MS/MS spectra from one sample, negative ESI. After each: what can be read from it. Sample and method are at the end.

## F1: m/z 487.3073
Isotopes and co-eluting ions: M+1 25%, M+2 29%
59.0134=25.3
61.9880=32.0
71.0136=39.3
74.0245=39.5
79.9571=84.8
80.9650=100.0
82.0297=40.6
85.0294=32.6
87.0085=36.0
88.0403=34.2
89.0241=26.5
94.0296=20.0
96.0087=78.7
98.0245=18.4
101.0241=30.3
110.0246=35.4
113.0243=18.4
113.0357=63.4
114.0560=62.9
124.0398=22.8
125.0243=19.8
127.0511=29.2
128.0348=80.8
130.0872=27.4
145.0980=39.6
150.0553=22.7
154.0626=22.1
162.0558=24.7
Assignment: Low-mass fragments fit 145.0980 C6H13N2O2-, 130.0872 C6H12NO2-, 128.0348 C5H6NO3-, 127.0511 C5H7N2O2-, 125.0243 C6H5O3-, 114.0560 C5H8NO2-, 113.0357 C4H5N2O2-, 113.0243 C5H5O3-, 110.0246 C5H4NO2-, 101.0241 C4H5O3-, 98.0245 C4H4NO2-, 96.0087 C4H2NO2-, 94.0296 C5H4NO-, 89.0241 C3H5O3-, 88.0403 C3H6NO2-, 87.0085 C3H3O3-, 85.0294 C4H5O2-, 82.0297 C4H4NO-, 74.0245 C2H4NO2-, 71.0136 C3H3O2-, 59.0134 C2H3O2-. Often a marker: 113.0243 (hexuronic acid or hexose fragment), 89.0241 (lactate), 74.0245 (glycinate); isomers are possible. No formula scored well. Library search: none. It comes off at 11.5 min. Energy setting: 77.

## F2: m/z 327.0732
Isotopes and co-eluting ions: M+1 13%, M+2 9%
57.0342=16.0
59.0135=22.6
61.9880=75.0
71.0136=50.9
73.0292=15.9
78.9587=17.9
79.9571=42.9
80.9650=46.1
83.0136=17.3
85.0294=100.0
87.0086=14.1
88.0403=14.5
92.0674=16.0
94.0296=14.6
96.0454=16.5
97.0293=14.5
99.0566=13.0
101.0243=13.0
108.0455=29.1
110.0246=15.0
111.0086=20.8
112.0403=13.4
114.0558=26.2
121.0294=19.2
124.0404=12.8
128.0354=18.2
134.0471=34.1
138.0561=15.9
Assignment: Low-mass fragments fit 138.0561 C7H8NO2-, 134.0471 C5H4N5-, 128.0354 C5H6NO3-, 124.0404 C6H6NO2-, 114.0558 C5H8NO2-, 112.0403 C5H6NO2-, 111.0086 C5H3O3-, 110.0246 C5H4NO2-, 108.0455 C6H6NO-, 101.0243 C4H5O3-, 99.0566 C4H7N2O-, 97.0293 C5H5O2-, 96.0454 C5H6NO-, 94.0296 C5H4NO-, 88.0403 C3H6NO2-, 87.0086 C3H3O3-, 85.0294 C4H5O2-, 83.0136 C4H3O2-, 73.0292 C3H5O2-, 71.0136 C3H3O2-, 59.0135 C2H3O2-, 57.0342 C3H5O-. Often a marker: 134.0471 (deprotonated adenine); isomers are possible. Formula candidates: C15H11N4O5- 0.20. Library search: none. It comes off at 11.4 min. Energy setting: 77.

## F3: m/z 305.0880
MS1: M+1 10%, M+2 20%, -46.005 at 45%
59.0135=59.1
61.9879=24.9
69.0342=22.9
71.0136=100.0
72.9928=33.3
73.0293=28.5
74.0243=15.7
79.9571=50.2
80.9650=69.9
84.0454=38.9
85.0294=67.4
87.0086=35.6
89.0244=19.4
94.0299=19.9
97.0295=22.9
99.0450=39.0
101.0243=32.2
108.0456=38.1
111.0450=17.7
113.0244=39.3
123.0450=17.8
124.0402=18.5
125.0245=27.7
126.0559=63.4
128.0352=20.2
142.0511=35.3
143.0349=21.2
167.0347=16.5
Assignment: Neutral losses: C6H10O5 to 143.0349, C6H12O6 to 125.0245. Low-mass fragments fit 143.0349 C6H7O4-, 142.0511 C6H8NO3-, 128.0352 C5H6NO3-, 126.0559 C6H8NO2-, 125.0245 C6H5O3-, 124.0402 C6H6NO2-, 123.0450 C7H7O2-, 113.0244 C5H5O3-, 111.0450 C6H7O2-, 108.0456 C6H6NO-, 101.0243 C4H5O3-, 99.0450 C5H7O2-, 97.0295 C5H5O2-, 94.0299 C5H4NO-, 89.0244 C3H5O3-, 87.0086 C3H3O3-, 85.0294 C4H5O2-, 84.0454 C4H6NO-, 74.0243 C2H4NO2-, 73.0293 C3H5O2-, 72.9928 C2HO3-, 71.0136 C3H3O2-, 69.0342 C4H5O-, 59.0135 C2H3O2-. Often a marker: 113.0244 (hexuronic acid or hexose fragment), 89.0244 (lactate), 74.0243 (glycinate); isomers are possible. No formula scored well. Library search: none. It comes off at 11.4 min. Energy setting: 77.

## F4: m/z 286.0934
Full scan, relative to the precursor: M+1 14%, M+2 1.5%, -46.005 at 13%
58.0294=10.3 C2H4NO-
59.0135=100.0 C2H3O2-
71.0136=62.5 C3H3O2-
72.9929=37.5 C2HO3-
73.0292=13.7 C3H5O2-
75.0085=17.8 C2H3O3-
79.9571=13.3
80.9650=17.1
85.0294=21.1 C4H5O2-
87.0086=14.2 C3H3O3- (C9H13NO4 lost)
89.0243=26.6 C3H5O3- (C9H11NO4 lost)
93.0457=15.6
94.0298=19.5 C5H4NO- (C7H12O6 lost)
107.0614=48.5
108.0453=12.9 C6H6NO- (C6H10O6 lost)
109.0169=29.8 C5H3NO2-•
109.0290=12.4 C6H5O2- (C6H11NO5 lost)
111.0449=9.5 C6H7O2- (C6H9NO5 lost)
113.0245=9.7 C5H5O3- (C7H11NO4 lost)
122.0610=22.7 C7H8NO- (C5H8O6 lost)
123.0450=17.5 C7H7O2- (C5H9NO5 lost)
124.0405=12.5 C6H6NO2- (C6H10O5 lost)
125.0242=15.3 C6H5O3- (C6H11NO4 lost)
130.0872=19.1 C6H12NO2- (C6H4O5 lost)
134.0484=10.2
135.0451=10.2 C8H7O2- (C4H9NO5 lost)
149.0718=96.1
166.0507=39.8 C8H8NO3- (C4H8O4 lost)
Assignment: Tentative composition C12H16NO7-. Estimated probability 0.69. It comes off at 11.3 min. Energy setting: 77.

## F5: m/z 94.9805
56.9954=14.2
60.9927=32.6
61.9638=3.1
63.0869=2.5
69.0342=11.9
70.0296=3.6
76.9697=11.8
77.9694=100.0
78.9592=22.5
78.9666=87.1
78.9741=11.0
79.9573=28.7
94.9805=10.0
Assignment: Likely inorganic or metal-containing ion. Estimated probability 0.80. It comes off at 11.4 min. Energy setting: 77.

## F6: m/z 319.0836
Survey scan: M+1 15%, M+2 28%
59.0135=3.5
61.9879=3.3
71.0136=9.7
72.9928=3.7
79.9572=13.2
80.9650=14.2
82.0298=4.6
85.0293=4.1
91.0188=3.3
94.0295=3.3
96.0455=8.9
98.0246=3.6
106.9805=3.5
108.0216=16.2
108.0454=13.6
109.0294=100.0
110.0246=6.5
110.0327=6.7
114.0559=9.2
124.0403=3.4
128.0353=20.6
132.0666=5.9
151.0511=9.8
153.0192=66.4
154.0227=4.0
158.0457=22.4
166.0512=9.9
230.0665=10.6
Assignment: Low-mass fragments fit 132.0666 C5H10NO3-, 128.0353 C5H6NO3-, 114.0559 C5H8NO2-, 110.0246 C5H4NO2-, 109.0294 C6H5O2-, 108.0454 C6H6NO-, 96.0455 C5H6NO-, 71.0136 C3H3O2-. No formula scored well. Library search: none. It comes off at 11.4 min. Energy setting: 77.

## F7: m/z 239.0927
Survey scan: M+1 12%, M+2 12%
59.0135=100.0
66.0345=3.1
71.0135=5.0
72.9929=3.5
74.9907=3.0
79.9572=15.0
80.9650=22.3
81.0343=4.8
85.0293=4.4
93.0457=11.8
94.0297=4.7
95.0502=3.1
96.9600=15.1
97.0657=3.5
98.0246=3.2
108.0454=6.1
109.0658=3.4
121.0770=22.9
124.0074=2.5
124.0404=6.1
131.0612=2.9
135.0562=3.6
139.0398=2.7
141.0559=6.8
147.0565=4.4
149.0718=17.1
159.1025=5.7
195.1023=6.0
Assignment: Tentative composition C12H15O5-. Much of the strong signal is not assigned to this ion. It comes off at 11.2 min. Energy setting: 77.

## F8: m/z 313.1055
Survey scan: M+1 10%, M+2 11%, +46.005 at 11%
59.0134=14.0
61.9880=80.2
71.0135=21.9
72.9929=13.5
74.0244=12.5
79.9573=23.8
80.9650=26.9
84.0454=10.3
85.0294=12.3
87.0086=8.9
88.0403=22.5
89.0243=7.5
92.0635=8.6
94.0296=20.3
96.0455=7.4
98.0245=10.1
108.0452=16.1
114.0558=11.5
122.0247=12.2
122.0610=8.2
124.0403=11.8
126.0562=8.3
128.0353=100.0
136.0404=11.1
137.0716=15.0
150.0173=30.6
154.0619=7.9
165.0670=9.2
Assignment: Low-mass fragments fit 154.0619 C6H8N3O2-, 137.0716 C7H9N2O-, 128.0353 C5H6NO3-, 126.0562 C6H8NO2-, 124.0403 C6H6NO2-, 122.0610 C7H8NO-, 114.0558 C5H8NO2-, 108.0452 C6H6NO-, 98.0245 C4H4NO2-, 96.0455 C5H6NO-, 94.0296 C5H4NO-, 89.0243 C3H5O3-, 88.0403 C3H6NO2-, 87.0086 C3H3O3-, 85.0294 C4H5O2-, 84.0454 C4H6NO-, 74.0244 C2H4NO2-, 72.9929 C2HO3-, 71.0135 C3H3O2-, 59.0134 C2H3O2-. No formula scored well. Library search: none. It comes off at 11.4 min. Energy setting: 77.

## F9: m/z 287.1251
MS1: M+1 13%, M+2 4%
58.0294=32.6 C2H4NO-
59.0134=60.2 C2H3O2-
61.9879=19.6
71.0136=49.6 C3H3O2-
72.9928=75.0 C2HO3-
79.9571=22.5
87.0087=24.8 C3H3O3-
89.0242=18.0 C3H5O3- (C9H14N2O3 lost)
94.0297=23.0 C5H4NO- (C7H15NO5 lost)
96.0089=23.0 C4H2NO2- (C8H17NO4 lost)
107.0614=21.9 C6H7N2- (C6H12O6 lost)
109.0168=100.0 C5H3NO2-•
109.0285=18.1 C6H5O2- (C6H14N2O4 lost)
112.0403=20.5 C5H6NO2- (C7H13NO4 lost)
123.0451=62.1 C7H7O2- (C5H12N2O4 lost)
124.0403=24.1 C6H6NO2- (C6H13NO4 lost)
130.0872=58.7 C6H12NO2- (C6H7NO4 lost)
135.0452=22.8 C8H7O2- (C4H12N2O4 lost)
137.0609=38.9 C8H9O2- (C4H10N2O4 lost)
138.0324=23.1 C7H6O3-•
138.0558=31.6 C7H8NO2- (C5H11NO4 lost)
149.0718=52.0 C8H9N2O- (C4H10O5 lost)
153.0555=36.5 C8H9O3- (C4H10N2O3 lost)
155.0461=24.9 C6H7N2O3- (C6H12O3 lost)
165.0554=46.3 C9H9O3- (C3H10N2O3 lost)
166.0500=29.8 C8H8NO3- (C4H11NO3 lost)
166.0872=26.0 C9H12NO2- (C3H7NO4 lost)
210.0770=23.8 C10H12NO4- (C2H7NO2 lost)
Assignment: Tentative composition C12H19N2O6-. Estimated probability 0.52. It comes off at 11.5 min. Energy setting: 77.

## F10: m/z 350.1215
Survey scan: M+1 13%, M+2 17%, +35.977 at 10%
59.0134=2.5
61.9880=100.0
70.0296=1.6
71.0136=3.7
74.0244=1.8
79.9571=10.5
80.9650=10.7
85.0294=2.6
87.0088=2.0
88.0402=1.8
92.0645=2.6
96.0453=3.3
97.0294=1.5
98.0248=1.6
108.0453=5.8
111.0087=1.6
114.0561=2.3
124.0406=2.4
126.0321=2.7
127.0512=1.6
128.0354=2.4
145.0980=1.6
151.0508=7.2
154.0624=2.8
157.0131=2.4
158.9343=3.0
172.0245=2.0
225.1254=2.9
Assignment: Low-mass fragments fit 108.0453 C6H6NO-. Formula candidates: C13H24N3O4S2- 0.31. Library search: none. It comes off at 11.4 min. Energy setting: 77.

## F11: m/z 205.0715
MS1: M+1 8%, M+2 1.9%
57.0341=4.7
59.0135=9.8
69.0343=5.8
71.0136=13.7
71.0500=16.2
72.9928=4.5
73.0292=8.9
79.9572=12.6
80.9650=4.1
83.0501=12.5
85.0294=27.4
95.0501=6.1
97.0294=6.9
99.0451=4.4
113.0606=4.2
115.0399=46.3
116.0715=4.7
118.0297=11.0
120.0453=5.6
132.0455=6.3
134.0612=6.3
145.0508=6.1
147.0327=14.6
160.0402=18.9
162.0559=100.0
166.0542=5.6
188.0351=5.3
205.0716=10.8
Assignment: Ion C8H13O6-, likely [M-H]- of C8H14O6; structure open. Much of the strong signal is not assigned to this ion. It comes off at 11.4 min. Energy setting: 77.

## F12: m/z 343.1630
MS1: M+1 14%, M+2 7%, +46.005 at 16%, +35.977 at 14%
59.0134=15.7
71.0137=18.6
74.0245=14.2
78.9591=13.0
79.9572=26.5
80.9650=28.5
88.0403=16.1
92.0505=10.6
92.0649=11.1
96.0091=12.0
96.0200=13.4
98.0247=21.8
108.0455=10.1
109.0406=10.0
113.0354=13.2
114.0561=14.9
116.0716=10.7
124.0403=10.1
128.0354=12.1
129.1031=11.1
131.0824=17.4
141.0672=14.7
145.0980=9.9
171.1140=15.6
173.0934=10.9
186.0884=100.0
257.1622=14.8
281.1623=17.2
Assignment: Neutral losses: C3H2O3 to 257.1622. Low-mass fragments fit 173.0934 C7H13N2O3-, 171.1140 C8H15N2O2-, 145.0980 C6H13N2O2-, 141.0672 C6H9N2O2-, 131.0824 C5H11N2O2-, 129.1031 C6H13N2O-, 128.0354 C5H6NO3-, 124.0403 C6H6NO2-, 116.0716 C5H10NO2-, 114.0561 C5H8NO2-, 113.0354 C4H5N2O2-, 109.0406 C5H5N2O-, 108.0455 C6H6NO-, 98.0247 C4H4NO2-, 96.0200 C3H2N3O-, 96.0091 C4H2NO2-, 92.0505 C6H6N-, 88.0403 C3H6NO2-, 74.0245 C2H4NO2-, 71.0137 C3H3O2-, 59.0134 C2H3O2-. No formula scored well. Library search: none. It comes off at 11.2 min. Energy setting: 77.

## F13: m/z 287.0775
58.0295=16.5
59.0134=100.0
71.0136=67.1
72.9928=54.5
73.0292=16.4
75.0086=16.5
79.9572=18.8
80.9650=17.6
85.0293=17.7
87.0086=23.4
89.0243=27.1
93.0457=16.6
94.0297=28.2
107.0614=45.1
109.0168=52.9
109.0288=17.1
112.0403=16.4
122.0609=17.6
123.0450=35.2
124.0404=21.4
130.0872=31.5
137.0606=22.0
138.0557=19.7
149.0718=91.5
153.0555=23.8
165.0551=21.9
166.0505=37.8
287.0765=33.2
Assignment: Low-mass fragments fit 153.0555 C8H9O3-, 138.0557 C7H8NO2-, 124.0404 C6H6NO2-, 123.0450 C7H7O2-, 122.0609 C7H8NO-, 112.0403 C5H6NO2-, 107.0614 C6H7N2-, 94.0297 C5H4NO-, 93.0457 C5H5N2-, 89.0243 C3H5O3-, 87.0086 C3H3O3-, 85.0293 C4H5O2-, 75.0086 C2H3O3-, 73.0292 C3H5O2-, 72.9928 C2HO3-, 71.0136 C3H3O2-, 59.0134 C2H3O2-, 58.0295 C2H4NO-. Often a marker: 89.0243 (lactate); isomers are possible. No formula scored well. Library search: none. The spectrum may be mixed. It comes off at 11.3 min. Energy setting: 77.

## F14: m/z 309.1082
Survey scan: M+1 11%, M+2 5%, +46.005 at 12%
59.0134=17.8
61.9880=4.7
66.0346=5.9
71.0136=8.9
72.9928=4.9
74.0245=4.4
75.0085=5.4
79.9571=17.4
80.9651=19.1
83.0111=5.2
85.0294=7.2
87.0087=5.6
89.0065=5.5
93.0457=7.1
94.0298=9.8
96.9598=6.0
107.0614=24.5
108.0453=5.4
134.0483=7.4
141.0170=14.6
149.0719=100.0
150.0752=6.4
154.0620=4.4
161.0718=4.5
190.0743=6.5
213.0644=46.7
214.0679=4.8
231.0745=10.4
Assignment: Low-mass fragments fit 108.0453 C6H6NO-, 107.0614 C6H7N2-, 94.0298 C5H4NO-, 93.0457 C5H5N2-, 87.0087 C3H3O3-, 85.0294 C4H5O2-, 75.0085 C2H3O3-, 71.0136 C3H3O2-, 66.0346 C4H4N-, 59.0134 C2H3O2-. Formula candidates: C14H17N2O6- 0.14. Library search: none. It comes off at 11.3 min. Energy setting: 77.

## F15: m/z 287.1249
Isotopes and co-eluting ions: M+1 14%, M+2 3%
58.0294=8.8 C2H4NO-
59.0135=100.0 C2H3O2-
71.0135=61.4 C3H3O2-
72.9928=31.0 C2HO3-
73.0292=9.6 C3H5O2-
75.0085=15.9 C2H3O3-
79.9571=7.7
85.0293=18.2 C4H5O2-
87.0086=15.5 C3H3O3-
89.0243=21.8 C3H5O3- (C9H14N2O3 lost)
93.0457=14.8 C5H5N2- (C7H14O6 lost)
94.0298=13.3 C5H4NO- (C7H15NO5 lost)
97.0293=8.2 C5H5O2- (C7H14N2O4 lost)
107.0614=43.8 C6H7N2- (C6H12O6 lost)
108.0455=10.8 C6H6NO- (C6H13NO5 lost)
109.0168=20.2 C5H3NO2-•
109.0290=7.9 C6H5O2- (C6H14N2O4 lost)
113.0244=11.4 C5H5O3- (C7H14N2O3 lost)
122.0610=30.2 C7H8NO- (C5H11NO5 lost)
124.0403=8.7 C6H6NO2- (C6H13NO4 lost)
125.0245=13.4 C6H5O3- (C6H14N2O3 lost)
130.0873=15.5 C6H12NO2- (C6H7NO4 lost)
134.0483=9.2
138.0561=8.1 C7H8NO2- (C5H11NO4 lost)
149.0718=90.8 C8H9N2O- (C4H10O5 lost)
150.0756=7.8
166.0507=42.6 C8H8NO3- (C4H11NO3 lost)
226.0719=8.5 C10H12NO5- (C2H7NO lost)
Assignment: Tentative composition C12H19N2O6-. Estimated probability 0.84. It comes off at 11.2 min. Energy setting: 77.

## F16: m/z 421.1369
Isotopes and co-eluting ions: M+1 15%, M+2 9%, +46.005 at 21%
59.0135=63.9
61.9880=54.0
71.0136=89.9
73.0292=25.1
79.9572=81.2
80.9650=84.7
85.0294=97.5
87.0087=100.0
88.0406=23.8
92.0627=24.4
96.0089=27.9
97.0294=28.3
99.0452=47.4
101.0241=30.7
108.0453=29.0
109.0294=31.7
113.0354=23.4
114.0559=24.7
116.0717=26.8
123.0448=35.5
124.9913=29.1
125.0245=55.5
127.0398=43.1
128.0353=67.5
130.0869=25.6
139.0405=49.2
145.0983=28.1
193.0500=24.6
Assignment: Formula candidates: C19H25N4O3S2- 0.53. Under C19H25N4O3S2-: main product ions: 145.0983 C6H13N2O2-, 139.0405 C7H7O3-, 130.0869 C6H12NO2-, 128.0353 C5H6NO3-, 127.0398 C6H7O3-, 125.0245 C6H5O3-, 123.0448 C7H7O2-, 116.0717 C5H10NO2-, 114.0559 C5H8NO2-, 113.0354 C4H5N2O2-, 109.0294 C6H5O2-, 108.0453 C6H6NO-, 101.0241 C4H5O3-, 99.0452 C5H7O2-, 97.0294 C5H5O2-, 96.0089 C4H2NO2-, 88.0406 C3H6NO2-, 87.0087 C3H3O3-, 85.0294 C4H5O2-, 80.9650 HO3S-, 73.0292 C3H5O2-, 71.0136 C3H3O2-, 59.0135 C2H3O2-. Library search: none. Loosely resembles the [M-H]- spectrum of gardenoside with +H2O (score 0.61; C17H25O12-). It comes off at 11.5 min. Energy setting: 77.

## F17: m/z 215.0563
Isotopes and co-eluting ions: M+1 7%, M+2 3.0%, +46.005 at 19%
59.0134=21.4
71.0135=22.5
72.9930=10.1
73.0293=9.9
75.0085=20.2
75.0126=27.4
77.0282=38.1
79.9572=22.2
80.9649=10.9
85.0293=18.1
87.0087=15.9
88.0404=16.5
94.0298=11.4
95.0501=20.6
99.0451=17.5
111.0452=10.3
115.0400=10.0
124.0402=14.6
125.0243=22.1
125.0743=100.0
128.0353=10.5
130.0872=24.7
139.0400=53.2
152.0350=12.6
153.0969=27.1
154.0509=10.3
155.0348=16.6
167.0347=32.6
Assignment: Ion formula C9H11O6-; adduct and structure open. Much of the strong signal is not assigned to this ion. It comes off at 11.5 min. Energy setting: 77.

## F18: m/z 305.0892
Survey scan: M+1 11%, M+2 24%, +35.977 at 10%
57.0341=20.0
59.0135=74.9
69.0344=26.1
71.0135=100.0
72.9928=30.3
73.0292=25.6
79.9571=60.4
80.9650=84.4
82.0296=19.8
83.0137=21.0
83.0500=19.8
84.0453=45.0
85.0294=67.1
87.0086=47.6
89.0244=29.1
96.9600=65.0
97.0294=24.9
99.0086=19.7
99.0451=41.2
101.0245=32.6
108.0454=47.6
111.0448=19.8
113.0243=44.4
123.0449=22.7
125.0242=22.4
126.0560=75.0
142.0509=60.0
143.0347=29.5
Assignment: Low-mass fragments fit 143.0347 C6H7O4-, 142.0509 C6H8NO3-, 126.0560 C6H8NO2-, 125.0242 C6H5O3-, 123.0449 C7H7O2-, 113.0243 C5H5O3-, 111.0448 C6H7O2-, 108.0454 C6H6NO-, 101.0245 C4H5O3-, 99.0451 C5H7O2-, 99.0086 C4H3O3-, 97.0294 C5H5O2-, 89.0244 C3H5O3-, 87.0086 C3H3O3-, 85.0294 C4H5O2-, 84.0453 C4H6NO-, 83.0500 C5H7O-, 83.0137 C4H3O2-, 82.0296 C4H4NO-, 73.0292 C3H5O2-, 72.9928 C2HO3-, 71.0135 C3H3O2-, 69.0344 C4H5O-, 59.0135 C2H3O2-, 57.0341 C3H5O-. Often a marker: 113.0243 (hexuronic acid or hexose fragment), 89.0244 (lactate); isomers are possible. No formula scored well. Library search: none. It comes off at 11.3 min. Energy setting: 77.

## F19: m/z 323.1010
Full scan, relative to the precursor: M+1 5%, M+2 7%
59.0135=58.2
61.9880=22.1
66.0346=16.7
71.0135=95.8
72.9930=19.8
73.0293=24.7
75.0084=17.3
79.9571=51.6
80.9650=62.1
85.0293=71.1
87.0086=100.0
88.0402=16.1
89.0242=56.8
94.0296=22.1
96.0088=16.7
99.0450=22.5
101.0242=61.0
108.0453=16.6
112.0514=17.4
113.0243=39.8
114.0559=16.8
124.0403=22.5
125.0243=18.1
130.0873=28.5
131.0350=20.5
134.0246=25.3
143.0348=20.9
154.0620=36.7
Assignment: Formula candidates: C11H20N2O7P- 0.63. Under C11H20N2O7P-: assigned ions: 143.0348 C6H7O4-, 134.0246 C7H4NO2-, 131.0350 C5H7O4-, 130.0873 C6H12NO2-, 125.0243 C6H5O3-, 124.0403 C6H6NO2-, 114.0559 C5H8NO2-, 113.0243 C5H5O3-, 108.0453 C6H6NO-, 101.0242 C4H5O3-, 99.0450 C5H7O2-, 96.0088 C4H2NO2-, 94.0296 C5H4NO-, 89.0242 C3H5O3-, 88.0402 C3H6NO2-, 87.0086 C3H3O3-, 85.0293 C4H5O2-, 75.0084 C2H3O3-, 73.0293 C3H5O2-, 72.9930 C2HO3-, 71.0135 C3H3O2-, 66.0346 C4H4N-, 59.0135 C2H3O2-. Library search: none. It comes off at 11.4 min. Energy setting: 77.

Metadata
Study organism: Mus musculus
Acquired on: Thermo Q Exactive Orbitrap
Preparation in this study: Stool homogenized in 50% acetonitrile, extracted with cold methanol containing labelled internal standards; 10 uL injected on HILIC (ZIC-pHILIC) LC-MS, Q Exactive Orbitrap, full scan with polarity switching, 85-1275 m/z; IDEOM processing.
Study design: Germ-free NOD mice were colonized with stool microbiota from human trial participants who did or did not respond to short-chain fatty acid biotherapy. Stool metabolomes of the pups were compared between mice receiving responder and non-responder microbiota.
Sample: chromatography: HILIC; Merck SeQuant ZIC-pHILIC (150 x 2.1mm,5um); material: Feces
Dataset: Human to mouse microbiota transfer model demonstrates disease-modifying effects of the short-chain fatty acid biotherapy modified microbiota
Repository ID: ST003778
